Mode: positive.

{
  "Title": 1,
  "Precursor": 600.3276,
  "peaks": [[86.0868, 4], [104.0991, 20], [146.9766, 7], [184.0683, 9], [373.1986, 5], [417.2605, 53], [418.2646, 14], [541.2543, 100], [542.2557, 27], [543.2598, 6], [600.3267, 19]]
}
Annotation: Ion C28H52NNaO9P+, likely [M+Na]+ of C28H52NO9P; structure open. Likely class: Glycerophospholipids. RT = 5.0 min.
Peak formulas, by exact mass: 541.2543: C25H43NaO9P+; 600.3267: precursor

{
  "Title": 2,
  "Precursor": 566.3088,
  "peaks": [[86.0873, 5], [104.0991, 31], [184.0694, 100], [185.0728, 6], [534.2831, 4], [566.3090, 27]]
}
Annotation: Tentative composition C26H49NO10P+. Another ion of the same compound would help confirm this. RT = 5.3 min

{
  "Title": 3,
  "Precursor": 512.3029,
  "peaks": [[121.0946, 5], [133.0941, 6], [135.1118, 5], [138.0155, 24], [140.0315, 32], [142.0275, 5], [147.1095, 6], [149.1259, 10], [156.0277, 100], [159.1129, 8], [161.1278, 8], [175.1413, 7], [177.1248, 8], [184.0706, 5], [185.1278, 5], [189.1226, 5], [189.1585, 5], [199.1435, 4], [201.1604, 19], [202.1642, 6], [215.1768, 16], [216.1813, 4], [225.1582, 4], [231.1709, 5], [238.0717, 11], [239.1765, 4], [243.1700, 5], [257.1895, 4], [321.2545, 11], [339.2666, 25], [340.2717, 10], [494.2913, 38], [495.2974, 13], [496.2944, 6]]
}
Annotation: Tentative composition C27H46NO6S+. RT = 5.3 min

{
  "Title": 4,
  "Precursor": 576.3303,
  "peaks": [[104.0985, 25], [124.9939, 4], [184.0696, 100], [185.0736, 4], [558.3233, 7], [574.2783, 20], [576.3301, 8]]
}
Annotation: Tentative composition C28H51NO9P+. A better scan would help confirm this. RT = 5.5 min

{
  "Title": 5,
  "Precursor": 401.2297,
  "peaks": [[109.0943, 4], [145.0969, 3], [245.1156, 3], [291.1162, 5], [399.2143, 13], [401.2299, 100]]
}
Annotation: Tentative composition C22H34NaO5+. RT = 5.6 min

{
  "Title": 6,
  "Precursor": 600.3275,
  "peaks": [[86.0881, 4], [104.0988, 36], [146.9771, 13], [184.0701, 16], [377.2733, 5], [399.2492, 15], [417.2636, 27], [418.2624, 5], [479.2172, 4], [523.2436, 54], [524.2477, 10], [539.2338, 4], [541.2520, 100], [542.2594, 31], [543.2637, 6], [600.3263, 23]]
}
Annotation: Ion C28H52NNaO9P+, likely [M+Na]+ of C28H52NO9P; structure open. RT = 5.6 min.
Peak formulas, by exact mass: 541.2520: C25H43NaO9P+; 542.2594: C25H44NaO9P+•; 600.3263: precursor

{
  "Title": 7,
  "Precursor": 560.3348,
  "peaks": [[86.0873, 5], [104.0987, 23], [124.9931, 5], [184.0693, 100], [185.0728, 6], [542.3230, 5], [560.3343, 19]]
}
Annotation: The ion is C28H51NO8P+. A better scan would help confirm this. RT = 5.6 min

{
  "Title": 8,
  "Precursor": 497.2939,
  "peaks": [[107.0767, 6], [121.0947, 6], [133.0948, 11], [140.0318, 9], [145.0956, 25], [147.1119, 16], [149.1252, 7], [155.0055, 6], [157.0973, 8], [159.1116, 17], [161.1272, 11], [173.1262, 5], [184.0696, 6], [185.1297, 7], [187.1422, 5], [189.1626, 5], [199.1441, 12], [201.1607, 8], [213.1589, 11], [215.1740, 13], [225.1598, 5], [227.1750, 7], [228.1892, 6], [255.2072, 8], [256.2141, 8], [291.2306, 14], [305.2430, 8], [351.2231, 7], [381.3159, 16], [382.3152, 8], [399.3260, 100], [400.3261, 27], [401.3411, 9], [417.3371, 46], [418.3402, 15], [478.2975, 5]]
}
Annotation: The ion is C27H45O6S+. A better scan would help confirm this. RT = 5.7 min

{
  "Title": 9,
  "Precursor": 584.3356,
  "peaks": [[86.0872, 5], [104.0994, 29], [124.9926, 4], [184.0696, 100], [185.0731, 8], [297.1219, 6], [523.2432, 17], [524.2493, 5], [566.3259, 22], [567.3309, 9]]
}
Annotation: Tentative composition C30H51NO8P+. RT = 5.7 min

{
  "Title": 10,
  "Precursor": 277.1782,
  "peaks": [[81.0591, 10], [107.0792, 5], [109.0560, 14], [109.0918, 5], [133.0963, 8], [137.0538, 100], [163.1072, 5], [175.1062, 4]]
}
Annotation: Tentative composition C17H25O3+. A better scan would help confirm this. Much of the strong signal is not assigned to this ion. RT = 5.8 min

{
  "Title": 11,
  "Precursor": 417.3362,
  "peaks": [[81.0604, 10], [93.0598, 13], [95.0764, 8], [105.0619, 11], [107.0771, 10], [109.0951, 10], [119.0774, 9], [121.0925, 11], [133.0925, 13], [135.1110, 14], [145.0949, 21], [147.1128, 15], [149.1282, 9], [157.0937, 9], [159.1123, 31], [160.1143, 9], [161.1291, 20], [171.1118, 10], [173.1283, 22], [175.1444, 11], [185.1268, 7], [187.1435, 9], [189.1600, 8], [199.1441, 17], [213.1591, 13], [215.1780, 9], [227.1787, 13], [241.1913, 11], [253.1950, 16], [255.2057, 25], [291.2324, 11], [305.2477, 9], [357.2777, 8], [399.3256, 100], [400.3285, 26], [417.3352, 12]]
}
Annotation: The ion is C27H45O3+. Much of the strong signal is not assigned to this ion. RT = 5.8 min

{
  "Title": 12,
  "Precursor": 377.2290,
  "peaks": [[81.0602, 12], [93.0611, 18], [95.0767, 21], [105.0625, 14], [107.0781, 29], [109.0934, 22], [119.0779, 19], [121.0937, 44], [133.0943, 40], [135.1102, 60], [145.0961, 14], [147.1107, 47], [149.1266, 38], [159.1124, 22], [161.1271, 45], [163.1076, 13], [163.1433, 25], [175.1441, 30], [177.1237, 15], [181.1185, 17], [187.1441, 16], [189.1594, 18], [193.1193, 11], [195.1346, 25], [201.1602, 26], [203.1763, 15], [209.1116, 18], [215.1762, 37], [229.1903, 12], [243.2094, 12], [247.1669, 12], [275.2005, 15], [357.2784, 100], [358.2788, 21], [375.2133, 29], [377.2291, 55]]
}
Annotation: Tentative composition C20H34NaO5+. Another ion of the same compound would help confirm this. Much of the strong signal is not assigned to this ion. RT = 5.9 min

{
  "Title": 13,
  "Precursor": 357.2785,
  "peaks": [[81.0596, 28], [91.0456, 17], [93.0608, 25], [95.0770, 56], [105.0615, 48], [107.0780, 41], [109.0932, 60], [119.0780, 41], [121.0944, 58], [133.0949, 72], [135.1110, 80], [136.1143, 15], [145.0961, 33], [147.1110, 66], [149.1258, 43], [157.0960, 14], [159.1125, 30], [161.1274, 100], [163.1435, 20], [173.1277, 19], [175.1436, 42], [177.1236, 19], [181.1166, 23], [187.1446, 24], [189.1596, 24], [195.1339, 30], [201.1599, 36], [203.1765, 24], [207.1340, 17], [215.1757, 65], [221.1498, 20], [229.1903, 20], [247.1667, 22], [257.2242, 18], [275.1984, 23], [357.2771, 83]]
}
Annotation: Tentative composition C24H37O2+. Much of the strong signal is not assigned to this ion. RT = 5.9 min

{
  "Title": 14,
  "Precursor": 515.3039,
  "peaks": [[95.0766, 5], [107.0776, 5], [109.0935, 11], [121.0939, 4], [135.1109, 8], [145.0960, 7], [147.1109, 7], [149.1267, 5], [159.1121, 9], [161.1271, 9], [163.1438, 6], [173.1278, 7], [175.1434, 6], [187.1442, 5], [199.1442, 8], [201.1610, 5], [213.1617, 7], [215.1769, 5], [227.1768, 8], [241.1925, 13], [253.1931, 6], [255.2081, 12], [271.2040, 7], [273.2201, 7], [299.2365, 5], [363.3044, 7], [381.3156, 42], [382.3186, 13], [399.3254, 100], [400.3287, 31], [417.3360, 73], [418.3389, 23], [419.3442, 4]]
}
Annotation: Tentative composition C27H47O7S+. A better scan would help confirm this. RT = 5.9 min

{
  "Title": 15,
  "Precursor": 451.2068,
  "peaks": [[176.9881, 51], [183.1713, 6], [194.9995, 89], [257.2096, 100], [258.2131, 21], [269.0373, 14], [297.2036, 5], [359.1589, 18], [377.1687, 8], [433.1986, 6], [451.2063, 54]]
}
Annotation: The ion is C18H37NaO9P+. Another ion of the same compound would help confirm this. RT = 5.9 min

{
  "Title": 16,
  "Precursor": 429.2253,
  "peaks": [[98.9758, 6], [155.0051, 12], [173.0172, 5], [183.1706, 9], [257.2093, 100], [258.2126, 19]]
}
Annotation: Tentative composition C18H38O9P+. A better scan would help confirm this. RT = 5.9 min

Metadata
Sample origin: Kyphosus vaigiensis
Instrument: maXis
Study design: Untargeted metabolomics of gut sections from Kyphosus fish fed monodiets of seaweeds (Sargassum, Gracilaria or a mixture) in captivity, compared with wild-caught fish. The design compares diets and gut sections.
Preparation in this study: Gut section extracts analysed by untargeted LC-MS/MS on a maXis qTOF instrument; extraction blanks included.
Setting: farmed
Material: gut (foregut or midgut)
Treatment: Sargassum diet
Data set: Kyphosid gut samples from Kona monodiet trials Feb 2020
